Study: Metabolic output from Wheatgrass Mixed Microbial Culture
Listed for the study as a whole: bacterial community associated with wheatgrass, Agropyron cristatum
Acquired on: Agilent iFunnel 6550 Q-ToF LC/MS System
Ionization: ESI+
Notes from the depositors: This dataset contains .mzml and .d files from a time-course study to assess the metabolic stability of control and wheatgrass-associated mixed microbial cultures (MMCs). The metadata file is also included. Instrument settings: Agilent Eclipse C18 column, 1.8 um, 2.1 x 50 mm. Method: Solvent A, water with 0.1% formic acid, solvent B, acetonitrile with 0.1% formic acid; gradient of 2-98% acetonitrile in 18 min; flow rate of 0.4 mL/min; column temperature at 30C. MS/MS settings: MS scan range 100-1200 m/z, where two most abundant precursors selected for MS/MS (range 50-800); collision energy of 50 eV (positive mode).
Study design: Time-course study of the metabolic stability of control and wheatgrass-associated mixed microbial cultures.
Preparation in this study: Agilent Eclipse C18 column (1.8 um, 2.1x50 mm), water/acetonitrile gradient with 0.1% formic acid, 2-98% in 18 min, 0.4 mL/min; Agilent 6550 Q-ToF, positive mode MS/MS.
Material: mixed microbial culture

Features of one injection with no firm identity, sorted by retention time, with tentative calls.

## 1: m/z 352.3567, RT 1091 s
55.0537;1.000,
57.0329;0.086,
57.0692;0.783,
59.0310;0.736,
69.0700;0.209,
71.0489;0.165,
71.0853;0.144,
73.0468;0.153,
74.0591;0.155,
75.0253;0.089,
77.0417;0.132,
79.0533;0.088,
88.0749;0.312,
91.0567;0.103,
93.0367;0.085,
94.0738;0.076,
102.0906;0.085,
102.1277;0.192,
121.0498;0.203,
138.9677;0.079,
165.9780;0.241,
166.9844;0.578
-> Small ions: 102.1277 C6H16N+, 88.0749 C4H10NO+, 71.0853 C5H11+, 71.0489 C4H7O+, 69.0700 C5H9+, 57.0692 C4H9+, 57.0329 C3H5O+, 55.0537 C4H7+. No confident formula. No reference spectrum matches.

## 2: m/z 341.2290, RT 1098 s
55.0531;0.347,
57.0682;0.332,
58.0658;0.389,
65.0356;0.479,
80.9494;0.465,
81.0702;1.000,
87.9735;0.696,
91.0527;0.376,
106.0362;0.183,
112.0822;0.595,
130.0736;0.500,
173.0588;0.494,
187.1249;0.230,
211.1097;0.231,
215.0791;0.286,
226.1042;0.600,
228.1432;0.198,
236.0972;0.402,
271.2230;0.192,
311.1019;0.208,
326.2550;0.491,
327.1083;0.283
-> Small ions: 81.0702 C6H9+, 58.0658 C3H8N+. No confident formula. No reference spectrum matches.

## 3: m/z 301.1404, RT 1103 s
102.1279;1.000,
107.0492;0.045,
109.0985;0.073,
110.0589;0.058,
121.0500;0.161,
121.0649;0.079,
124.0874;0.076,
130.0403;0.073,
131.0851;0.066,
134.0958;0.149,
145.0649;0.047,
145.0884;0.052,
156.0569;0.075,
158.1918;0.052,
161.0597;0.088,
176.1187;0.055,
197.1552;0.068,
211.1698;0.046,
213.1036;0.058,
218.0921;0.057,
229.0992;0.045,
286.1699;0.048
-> Tentative composition C16H22NaO4+. This scan alone may not settle the call. Much of the strong signal is not assigned to this ion.

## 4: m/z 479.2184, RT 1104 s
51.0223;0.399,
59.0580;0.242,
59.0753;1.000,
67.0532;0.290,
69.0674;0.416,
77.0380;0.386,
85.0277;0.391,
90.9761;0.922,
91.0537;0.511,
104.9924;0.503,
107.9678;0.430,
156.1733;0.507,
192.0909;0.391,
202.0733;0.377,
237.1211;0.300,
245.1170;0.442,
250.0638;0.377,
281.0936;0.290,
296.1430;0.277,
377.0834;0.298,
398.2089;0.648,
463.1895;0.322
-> Small ions: 91.0537 C7H7+, 85.0277 C4H5O2+, 77.0380 C6H5+, 51.0223 C4H3+. No confident formula. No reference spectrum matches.

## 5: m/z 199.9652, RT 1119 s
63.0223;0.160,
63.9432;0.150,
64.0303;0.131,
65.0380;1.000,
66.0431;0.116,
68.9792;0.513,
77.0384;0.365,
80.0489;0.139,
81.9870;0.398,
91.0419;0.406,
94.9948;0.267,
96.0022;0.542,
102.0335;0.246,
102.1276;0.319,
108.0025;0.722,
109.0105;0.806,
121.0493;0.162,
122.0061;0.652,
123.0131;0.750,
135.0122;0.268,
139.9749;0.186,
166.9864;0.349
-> Likely formula C7H5NS3 ([M+H]+, ion C7H6NS3+).
Peak assignments: 166.9864 C7H5NS2+• | 139.9749 C6H4S2+• | 123.0131 C6H5NS+• | 122.0061 C6H4NS+ | 109.0105 C6H5S+ | 108.0025 C6H4S+• | 102.0335 C7H4N+ | 96.0022 C5H4S+• | 94.9948 C5H3S+ | 91.0419 C6H5N+• | 81.9870 C4H2S+• | 77.0384 C6H5+ | 68.9792 C3HS+ | 65.0380 C5H5+ | 64.0303 C5H4+• | 63.0223 C5H3+
Chance of each structure for C7H5NS3 [M+H]+: 0.49 2-(disulfanyl)-1,3-benzothiazole, SSc1nc2ccccc2s1 | 0.51 none of these

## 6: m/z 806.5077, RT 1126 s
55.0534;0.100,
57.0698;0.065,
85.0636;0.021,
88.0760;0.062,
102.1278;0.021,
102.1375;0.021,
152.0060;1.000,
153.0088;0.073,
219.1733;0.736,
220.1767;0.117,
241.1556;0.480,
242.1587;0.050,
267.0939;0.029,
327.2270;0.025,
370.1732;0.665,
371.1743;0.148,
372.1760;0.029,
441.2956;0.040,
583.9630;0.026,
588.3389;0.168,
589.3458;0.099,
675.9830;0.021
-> Tentatively Irganox 3114, CC(C)(C)c1cc(Cn2c(=O)n(Cc3cc(C(C)(C)C)c(O)c(C(C)(C)C)c3)c(=O)n(Cc3cc(C(C)(C)C)c(O)c(C(C)(C)C)c3)c2=O)cc(C(C)(C)C)c1O (C48H69N3O6, [M+Na]+). Likely class: Benzene and substituted derivatives.
Peak assignments: 588.3389 C33H47N3NaO5+ | 370.1732 C18H25N3NaO4+ | 241.1556 C15H22NaO+ | 219.1733 C15H23O+ | 152.0060 C3H3N3NaO3+ | 88.0760 C4H10NO+ | 57.0698 C4H9+ | 55.0534 C4H7+
Chance of each structure for C48H69N3O6 [M+Na]+: 0.67 Irganox 3114, CC(C)(C)c1cc(Cn2c(=O)n(Cc3cc(C(C)(C)C)c(O)c(C(C)(C)C)c3)c(=O)n(Cc3cc(C(C)(C)C)c(O)c(C(C)(C)C)c3)c2=O)cc(C(C)(C)C)c1O | 0.33 none of these

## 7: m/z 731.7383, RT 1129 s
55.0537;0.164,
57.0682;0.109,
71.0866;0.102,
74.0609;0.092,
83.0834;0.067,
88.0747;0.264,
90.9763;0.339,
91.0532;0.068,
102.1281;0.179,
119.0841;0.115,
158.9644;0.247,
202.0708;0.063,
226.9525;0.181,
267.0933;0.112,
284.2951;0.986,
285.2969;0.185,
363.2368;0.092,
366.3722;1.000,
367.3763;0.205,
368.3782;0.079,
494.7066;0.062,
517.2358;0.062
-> The ion at 366.3722 would be the monomer if this is a proton-bound dimer. Small ions: 102.1281 C6H16N+, 55.0537 C4H7+. No confident formula. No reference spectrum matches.

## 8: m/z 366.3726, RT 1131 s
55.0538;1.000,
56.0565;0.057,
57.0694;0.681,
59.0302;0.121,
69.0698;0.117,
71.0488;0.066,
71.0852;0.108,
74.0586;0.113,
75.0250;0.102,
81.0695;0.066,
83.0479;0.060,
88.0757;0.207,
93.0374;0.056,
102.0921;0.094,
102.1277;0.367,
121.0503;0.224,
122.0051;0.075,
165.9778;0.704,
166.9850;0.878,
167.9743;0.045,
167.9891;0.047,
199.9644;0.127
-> Likely formula C24H47NO ([M+H]+, ion C24H48NO+).
Peak assignments: 102.1277 C6H16N+ | 102.0921 C5H12NO+ | 88.0757 C4H10NO+ | 81.0695 C6H9+ | 71.0852 C5H11+ | 71.0488 C4H7O+ | 69.0698 C5H9+ | 57.0694 C4H9+ | 55.0538 C4H7+
Chance of each structure for C24H47NO [M+H]+: 0.12 N-cyclohexyloctadecanamide, CCCCCCCCCCCCCCCCCC(=O)NC1CCCCC1 | 0.88 none of these
